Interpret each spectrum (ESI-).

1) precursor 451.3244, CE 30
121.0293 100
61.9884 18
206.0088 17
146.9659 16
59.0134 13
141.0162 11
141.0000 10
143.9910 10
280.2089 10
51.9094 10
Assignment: Formula: undetermined. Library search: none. The spectrum may be mixed. tR 25.0 min.

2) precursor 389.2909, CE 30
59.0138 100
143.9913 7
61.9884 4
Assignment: Tentative composition C21H41O6-. Estimated probability 0.89. The spectrum may be mixed. tR 25.9 min.
Peak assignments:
  59.0138 = C2H3O2-

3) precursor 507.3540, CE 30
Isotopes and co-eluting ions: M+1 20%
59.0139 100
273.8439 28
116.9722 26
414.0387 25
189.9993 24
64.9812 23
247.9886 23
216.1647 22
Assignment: Candidate ion formulas, none certain: C26H51O9-, score 0.28. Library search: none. tR 26.0 min.

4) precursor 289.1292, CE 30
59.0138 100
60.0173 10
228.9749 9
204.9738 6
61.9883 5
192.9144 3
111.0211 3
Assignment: The ion is C13H21O7-. This scan alone may not settle the call. Estimated probability 0.94. The spectrum may be mixed. tR 26.2 min.
Peak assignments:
  59.0138 = C2H3O2-

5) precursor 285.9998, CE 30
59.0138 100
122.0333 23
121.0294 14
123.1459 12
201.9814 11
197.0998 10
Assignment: Candidate ion formulas, none certain: C7H10Cl2N3O5-, score 0.08. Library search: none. tR 26.3 min.

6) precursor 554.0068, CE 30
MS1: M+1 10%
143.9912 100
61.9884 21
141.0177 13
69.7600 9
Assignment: Likely salt cluster ion: C12H18NO15Na6-. Estimated probability 0.66. tR 26.3 min.

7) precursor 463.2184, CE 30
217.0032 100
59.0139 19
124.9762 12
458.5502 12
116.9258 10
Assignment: Tentative composition C21H35O11-. Another ion of the same compound would help confirm this. Much of the strong signal is not assigned to this ion. The spectrum may be mixed. tR 26.3 min.

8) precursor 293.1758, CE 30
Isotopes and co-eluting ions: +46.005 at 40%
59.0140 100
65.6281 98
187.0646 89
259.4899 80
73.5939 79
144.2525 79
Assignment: The ion is C17H25O4-. This scan alone may not settle the call. Much of the strong signal is not assigned to this ion. tR 26.4 min.

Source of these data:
Organism: Caenorhabditis elegans
MS platform: Thermo Orbitrap ID-X Tribrid
Time: day 1 adult
Method: negative mode lipidomics, C18
Medium: NGM plates with OP50, 51 mM NaCl
Genotype: wild type
Material: whole worms (day 1 adults)
Sample: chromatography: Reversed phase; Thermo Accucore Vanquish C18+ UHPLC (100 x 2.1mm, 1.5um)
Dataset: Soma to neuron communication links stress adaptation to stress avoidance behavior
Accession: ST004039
